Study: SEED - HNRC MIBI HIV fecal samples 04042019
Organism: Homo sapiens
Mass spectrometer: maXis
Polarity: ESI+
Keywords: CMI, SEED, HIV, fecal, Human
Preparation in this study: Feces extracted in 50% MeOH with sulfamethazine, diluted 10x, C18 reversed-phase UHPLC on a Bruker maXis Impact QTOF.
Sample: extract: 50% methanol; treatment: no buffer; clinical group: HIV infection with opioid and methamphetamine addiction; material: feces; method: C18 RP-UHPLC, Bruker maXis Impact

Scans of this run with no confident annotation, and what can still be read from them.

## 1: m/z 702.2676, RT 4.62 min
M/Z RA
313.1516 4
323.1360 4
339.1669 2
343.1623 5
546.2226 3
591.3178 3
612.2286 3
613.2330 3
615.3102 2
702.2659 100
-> Unknown.

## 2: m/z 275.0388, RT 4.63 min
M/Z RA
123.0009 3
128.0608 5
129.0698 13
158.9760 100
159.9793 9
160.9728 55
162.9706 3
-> Fragments: 158.9760 C7H5Cl2+, 129.0698 C10H9+. Ion formula probably C16H13Cl2+.

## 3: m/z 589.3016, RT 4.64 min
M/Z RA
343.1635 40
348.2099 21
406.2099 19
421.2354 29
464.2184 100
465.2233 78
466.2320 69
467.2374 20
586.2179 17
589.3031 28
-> Fragments: 466.2320 C26H32N3O5+, 465.2233 C28H33O6+, 348.2099 C15H30N3O6+, 343.1635 C19H23N2O4+. C33H41N4O6+; most likely C33H40N4O6 as [M+H]+. No structure assigned. Class: Tetrapyrroles and derivatives.
Ranked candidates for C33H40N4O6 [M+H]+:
  CC=C1C(=CC2=NC(=Cc3[nH]c(CC4NC(=O)C(CC)=C4C)c(C)c3CCC(=O)O)C(CCC(=O)O)=C2C)NC(=O)C1C (in silico) (0.13)
  other (0.87)

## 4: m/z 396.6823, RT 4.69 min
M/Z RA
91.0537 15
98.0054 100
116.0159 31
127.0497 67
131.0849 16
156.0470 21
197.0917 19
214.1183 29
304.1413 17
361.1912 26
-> By mass alone: 131.0849 C10H11+, 91.0537 C7H7+. Commonly read as 91.0537 (benzyl or tropylium), though other structures fit.

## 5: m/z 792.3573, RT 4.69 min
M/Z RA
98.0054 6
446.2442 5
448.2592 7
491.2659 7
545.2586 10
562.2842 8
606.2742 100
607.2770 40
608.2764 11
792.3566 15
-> [M+H]+ of C40H53N7O6S2; best candidate, uncertain: CN(Cc1csc(C(C)(C)O)n1)C(=O)NC(CCN1CCOCC1)C(=O)NC(CCC(Cc1ccccc1)NC(=O)OCc1cncs1)Cc1ccccc1.
Ranked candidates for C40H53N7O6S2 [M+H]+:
  CN(Cc1csc(C(C)(C)O)n1)C(=O)NC(CCN1CCOCC1)C(=O)NC(CCC(Cc1ccccc1)NC(=O)OCc1cncs1)Cc1ccccc1 (0.60)
  CC(CO)c1nc(CN(C)C(=O)NC(CCN2CCOCC2)C(=O)NC(CCC(Cc2ccccc2)NC(=O)OCc2cncs2)Cc2ccccc2)cs1 (in silico) (0.04)
  other (0.36)

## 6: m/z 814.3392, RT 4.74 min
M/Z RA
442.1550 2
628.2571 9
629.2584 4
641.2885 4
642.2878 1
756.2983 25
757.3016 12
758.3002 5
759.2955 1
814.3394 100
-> Ion formula probably C40H53N7NaO6S2+.

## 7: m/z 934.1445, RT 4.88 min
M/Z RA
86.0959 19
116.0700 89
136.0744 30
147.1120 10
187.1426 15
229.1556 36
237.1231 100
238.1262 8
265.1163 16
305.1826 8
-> By mass alone: 116.0700 C5H10NO2+, 86.0959 C5H12N+. Commonly read as 86.0959 (leucine or isoleucine immonium), though other structures fit.

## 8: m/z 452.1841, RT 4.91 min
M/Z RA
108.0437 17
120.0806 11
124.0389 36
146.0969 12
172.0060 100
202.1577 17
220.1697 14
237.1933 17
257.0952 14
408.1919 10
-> Peaks explained: 172.0060 C6H6NO3S+, 124.0389 C6H6NO2+, 108.0437 C6H6NO+. Ion formula probably C21H30N3O6S+. Class: Benzene and substituted derivatives.

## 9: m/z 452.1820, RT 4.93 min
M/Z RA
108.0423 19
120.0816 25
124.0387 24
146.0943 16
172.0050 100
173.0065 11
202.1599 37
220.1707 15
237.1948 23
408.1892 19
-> Precursor loses CO2 to 408.1892. Assigned ions: 202.1599 C14H20N+, 172.0050 C6H6NO3S+, 120.0816 C8H10N+. Ion formula probably C21H30N3O6S+.

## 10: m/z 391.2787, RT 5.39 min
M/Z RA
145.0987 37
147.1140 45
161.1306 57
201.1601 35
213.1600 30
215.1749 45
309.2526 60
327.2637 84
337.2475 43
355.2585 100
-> Precursor loses 2 H2O to 355.2585, 3 H2O to 337.2475, CH2O2 + H2O to 327.2637. Ranked ion formulas (unconfirmed): C19H39N2O6+ (score 0.39, explains 66%).

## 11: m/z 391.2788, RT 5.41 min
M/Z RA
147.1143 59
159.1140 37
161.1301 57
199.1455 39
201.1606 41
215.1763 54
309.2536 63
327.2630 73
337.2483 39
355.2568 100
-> Precursor loses 2 H2O to 355.2568, 3 H2O to 337.2483, CH2O2 + H2O to 327.2630.

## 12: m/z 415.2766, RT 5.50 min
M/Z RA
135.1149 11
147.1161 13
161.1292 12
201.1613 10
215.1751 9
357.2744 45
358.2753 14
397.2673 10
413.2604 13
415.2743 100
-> Precursor loses H2O to 397.2673. By mass alone: 147.1161 C11H15+.

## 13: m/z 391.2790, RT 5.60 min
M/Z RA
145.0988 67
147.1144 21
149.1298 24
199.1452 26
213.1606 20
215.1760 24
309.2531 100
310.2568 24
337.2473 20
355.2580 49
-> Precursor loses 2 H2O to 355.2580, 3 H2O to 337.2473.

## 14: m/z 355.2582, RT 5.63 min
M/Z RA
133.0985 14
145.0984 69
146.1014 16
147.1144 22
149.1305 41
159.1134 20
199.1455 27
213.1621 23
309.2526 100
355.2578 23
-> Precursor loses CH2O2 to 309.2526.

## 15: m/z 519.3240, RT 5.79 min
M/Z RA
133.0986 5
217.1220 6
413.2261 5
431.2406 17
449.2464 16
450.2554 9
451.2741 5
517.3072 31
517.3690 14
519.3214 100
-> Ranked ion formulas (unconfirmed): C25H47N2O9+ (score 0.12, explains 73%).

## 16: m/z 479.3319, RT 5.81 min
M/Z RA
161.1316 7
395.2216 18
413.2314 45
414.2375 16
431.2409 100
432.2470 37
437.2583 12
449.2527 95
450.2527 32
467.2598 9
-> Ion formula probably C28H47O6+. This scan alone may not settle the call. Much of the strong signal is not assigned to this ion.

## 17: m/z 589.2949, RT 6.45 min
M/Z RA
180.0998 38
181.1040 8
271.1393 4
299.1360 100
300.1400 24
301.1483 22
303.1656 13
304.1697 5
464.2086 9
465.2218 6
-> Main product ions: 465.2218 C28H33O6+, 303.1656 C12H23N4O5+, 301.1483 C12H21N4O5+. Tentatively C=CC1=C(C)C(Cc2[nH]c(Cc3[nH]c(C=C4NC(=O)C(C)=C4CC)c(C)c3CCC(=O)O)c(CCC(=O)O)c2C)NC1=O or a related isomer (C33H40N4O6, [M+H]+). Class: Tetrapyrroles and derivatives.

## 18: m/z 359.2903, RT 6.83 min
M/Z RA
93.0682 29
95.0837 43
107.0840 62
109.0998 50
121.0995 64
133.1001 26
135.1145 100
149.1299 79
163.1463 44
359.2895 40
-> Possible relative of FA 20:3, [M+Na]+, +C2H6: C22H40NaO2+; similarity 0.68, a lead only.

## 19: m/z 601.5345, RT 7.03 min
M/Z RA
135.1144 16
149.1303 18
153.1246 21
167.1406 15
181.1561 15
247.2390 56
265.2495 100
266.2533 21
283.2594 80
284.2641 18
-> Unknown.

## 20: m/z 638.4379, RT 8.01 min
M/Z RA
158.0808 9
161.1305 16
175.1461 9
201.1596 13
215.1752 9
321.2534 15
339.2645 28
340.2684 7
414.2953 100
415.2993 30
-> Fragments: 339.2645 C24H35O+, 158.0808 C7H12NO3+. Ion formula probably C39H60NO6+.

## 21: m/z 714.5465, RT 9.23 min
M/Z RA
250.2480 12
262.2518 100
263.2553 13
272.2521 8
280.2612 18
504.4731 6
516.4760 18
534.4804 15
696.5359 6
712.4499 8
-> Precursor loses C6H12O6 to 534.4804. Fragment formulas: 280.2612 C18H34NO+, 262.2518 C18H32N+. Tentatively the lipid HexCer 34:2;O3 (C40H75NO9, [M+H]+).

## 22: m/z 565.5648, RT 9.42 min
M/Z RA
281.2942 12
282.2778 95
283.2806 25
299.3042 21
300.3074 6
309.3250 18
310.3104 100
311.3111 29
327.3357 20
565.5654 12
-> Fragments: 327.3357 C20H43N2O+, 310.3104 C20H40NO+, 309.3250 C20H41N2+, 299.3042 C18H39N2O+, 282.2778 C18H36NO+, 281.2942 C18H37N2+. [M+H]+ of C36H72N2O2; probably N-[2-(hexadecanoylamino)ethyl]octadecanamide, CCCCCCCCCCCCCCCCCC(=O)NCCNC(=O)CCCCCCCCCCCCCCC or a near isomer. Class: Fatty Acyls.
Ranked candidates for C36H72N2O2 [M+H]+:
  N-[2-(hexadecanoylamino)ethyl]octadecanamide, CCCCCCCCCCCCCCCCCC(=O)NCCNC(=O)CCCCCCCCCCCCCCC (0.73)
  other (0.27)

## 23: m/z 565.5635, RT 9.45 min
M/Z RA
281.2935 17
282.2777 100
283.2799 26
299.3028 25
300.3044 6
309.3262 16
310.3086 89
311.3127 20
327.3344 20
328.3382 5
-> Main product ions: 327.3344 C20H43N2O+, 310.3086 C20H40NO+, 299.3028 C18H39N2O+, 282.2777 C18H36NO+. [M+H]+ of C36H72N2O2; probably N-[2-(hexadecanoylamino)ethyl]octadecanamide, CCCCCCCCCCCCCCCCCC(=O)NCCNC(=O)CCCCCCCCCCCCCCC or a near isomer. Class: Fatty Acyls.
Ranked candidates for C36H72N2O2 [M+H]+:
  N-[2-(hexadecanoylamino)ethyl]octadecanamide, CCCCCCCCCCCCCCCCCC(=O)NCCNC(=O)CCCCCCCCCCCCCCC (0.73)
  other (0.27)

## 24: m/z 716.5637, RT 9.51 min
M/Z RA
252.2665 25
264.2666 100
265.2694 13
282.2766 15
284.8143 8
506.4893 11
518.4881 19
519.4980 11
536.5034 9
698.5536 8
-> Peaks explained: 518.4881 C34H64NO2+, 264.2666 C18H34N+, 252.2665 C17H34N+. Likely the lipid HexCer 34:1;O3 (C40H77NO9, [M+H]+).

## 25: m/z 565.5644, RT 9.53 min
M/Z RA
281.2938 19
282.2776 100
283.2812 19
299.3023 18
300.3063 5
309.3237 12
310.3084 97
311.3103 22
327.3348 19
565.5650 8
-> Peaks explained: 327.3348 C20H43N2O+, 310.3084 C20H40NO+, 282.2776 C18H36NO+. [M+H]+ of C36H72N2O2; probably N-[2-(hexadecanoylamino)ethyl]octadecanamide, CCCCCCCCCCCCCCCCCC(=O)NCCNC(=O)CCCCCCCCCCCCCCC or a near isomer. Class: Fatty Acyls.
Ranked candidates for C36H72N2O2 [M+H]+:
  N-[2-(hexadecanoylamino)ethyl]octadecanamide, CCCCCCCCCCCCCCCCCC(=O)NCCNC(=O)CCCCCCCCCCCCCCC (0.73)
  other (0.27)

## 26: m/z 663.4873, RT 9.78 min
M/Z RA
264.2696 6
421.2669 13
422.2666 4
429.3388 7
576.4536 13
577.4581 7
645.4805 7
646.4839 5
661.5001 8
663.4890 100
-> Assigned ions: 576.4536 C33H63NNaO5+, 421.2669 C21H38N2NaO5+. Tentatively Topostin D (D640), CCCCCCCCCCCCCC(CC(=O)NCC(=O)NC(CO)C(=O)O)OC(=O)CCCCCCCCCCCC(C)C or a related isomer (C36H68N2O7, [M+Na]+).
Ranked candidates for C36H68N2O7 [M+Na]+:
  CC(C)CCCCCCCCCCCC(=O)OC(CCCCCCCCCCC(C)C)CC(=O)NCC(=O)NC(CO)C(=O)O (0.30)
  Topostin D (D640), CCCCCCCCCCCCCC(CC(=O)NCC(=O)NC(CO)C(=O)O)OC(=O)CCCCCCCCCCCC(C)C (0.11)
  NAGlySer 15:0/16:0, CCCCCCCCCCCCCCC(=O)OC(CCCCCCCC)CCCCCCC(=O)NCC(=O)NC(CO)C(=O)O (0.04)
  CC(C)CCCCCCCCCCCC(CC(=O)NCC(=O)NC(CO)C(=O)O)OC(=O)CCCCCCCCCCC(C)C (in silico) (0.03)
  other (0.52)

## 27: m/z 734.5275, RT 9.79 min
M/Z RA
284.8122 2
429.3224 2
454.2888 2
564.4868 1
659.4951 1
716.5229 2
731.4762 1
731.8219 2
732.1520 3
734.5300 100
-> Precursor loses C2H5NO2 to 659.4951. C44H73NNaO6+; most likely C44H73NO6 as [M+Na]+. No structure assigned. This scan alone may not settle the call.
Ranked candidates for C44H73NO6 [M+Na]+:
  CCCCCC=CCC=CCCCCCCCC(=O)OC1CCC2(C)C(CCC3C2CC(O)C2(C)C(C(C)CCC(=O)NCC(=O)O)CCC32)C1 (0.39)
  CCCCCC=CCC=CCCCCCCCC(=O)OC1CCC2(C)C(C1)CC(O)C1C2CCC2(C)C(C(C)CCC(=O)NCC(=O)O)CCC12 (in silico) (0.05)
  other (0.56)

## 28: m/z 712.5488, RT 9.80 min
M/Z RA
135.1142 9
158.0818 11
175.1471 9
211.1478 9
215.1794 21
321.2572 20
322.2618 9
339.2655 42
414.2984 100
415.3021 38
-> Fragment formulas: 414.2984 C26H40NO3+, 339.2655 C24H35O+, 215.1794 C16H23+. Tentatively CCCCCC=CCC=CCCCCCCCC(=O)OC1CCC2(C)C(CCC3C2CC(O)C2(C)C(C(C)CCC(=O)NCC(=O)O)CCC32)C1 or a related isomer (C44H73NO6, [M+H]+). Class: Steroids and steroid derivatives.
Ranked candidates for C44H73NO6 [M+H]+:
  CCCCCC=CCC=CCCCCCCCC(=O)OC1CCC2(C)C(CCC3C2CC(O)C2(C)C(C(C)CCC(=O)NCC(=O)O)CCC32)C1 (0.58)
  other (0.42)

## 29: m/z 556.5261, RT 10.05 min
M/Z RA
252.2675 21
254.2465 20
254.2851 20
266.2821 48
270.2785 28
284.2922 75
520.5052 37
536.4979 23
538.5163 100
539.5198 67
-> Precursor loses H2O to 538.5163, 2 H2O to 520.5052. Main product ions: 538.5163 C34H68NO3+, 520.5052 C34H66NO2+, 284.2922 C18H38NO+, 270.2785 C17H36NO+, 266.2821 C18H36N+, 252.2675 C17H34N+. Likely the lipid Cer 34:0;O3 (C34H69NO4, [M+H]+).

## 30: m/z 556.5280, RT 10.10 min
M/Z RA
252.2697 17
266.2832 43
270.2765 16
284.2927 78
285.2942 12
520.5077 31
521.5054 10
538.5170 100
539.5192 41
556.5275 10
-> Precursor loses H2O to 538.5170, 2 H2O to 520.5077. Main product ions: 538.5170 C34H68NO3+, 284.2927 C18H38NO+, 266.2832 C18H36N+. Likely the lipid Cer 34:0;O3 (C34H69NO4, [M+H]+).

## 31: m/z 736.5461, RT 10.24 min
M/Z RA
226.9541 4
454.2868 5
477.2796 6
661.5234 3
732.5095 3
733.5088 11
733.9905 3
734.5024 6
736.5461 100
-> Ion formula probably C44H75NNaO6+. This scan alone may not settle the call.

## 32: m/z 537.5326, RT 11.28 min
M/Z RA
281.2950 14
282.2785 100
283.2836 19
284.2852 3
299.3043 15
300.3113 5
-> Peaks explained: 299.3043 C18H39N2O+, 282.2785 C18H36NO+. Tentatively N-[2-(hexadecanoylamino)ethyl]hexadecanamide, CCCCCCCCCCCCCCCC(=O)NCCNC(=O)CCCCCCCCCCCCCCC or a related isomer (C34H68N2O2, [M+H]+). Class: Fatty Acyls.
Ranked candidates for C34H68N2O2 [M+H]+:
  N-[2-(hexadecanoylamino)ethyl]hexadecanamide, CCCCCCCCCCCCCCCC(=O)NCCNC(=O)CCCCCCCCCCCCCCC (0.68)
  other (0.32)

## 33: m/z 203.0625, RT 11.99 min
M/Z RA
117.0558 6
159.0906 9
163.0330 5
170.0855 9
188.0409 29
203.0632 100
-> Fragments: 163.0330 C8H7N2S+, 159.0906 C10H11N2+. C11H11N2S+; most likely C11H10N2S as [M+H]+. No structure assigned. Class: Benzimidazoles.
Ranked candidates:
  1,6-dimethyl-[1,3]thiazolo[3,2-a]benzimidazole, Cc1ccc2c(c1)nc1scc(C)n12 as [M+H]+ (0.27)
  1,4-dimethyl-[1,3]thiazolo[3,2-a]benzimidazol-4-ium, Cc1csc2n1c1ccccc1[n+]2C as [M]+ (0.15)
  Cc1ccc2nc3scc(C)n3c2c1 as [M+H]+ (in silico) (0.10)
  other (0.48)

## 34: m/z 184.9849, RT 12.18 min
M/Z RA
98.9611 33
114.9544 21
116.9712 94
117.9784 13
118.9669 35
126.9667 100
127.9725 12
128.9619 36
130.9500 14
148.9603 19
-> Likely inorganic or metal-containing ion.
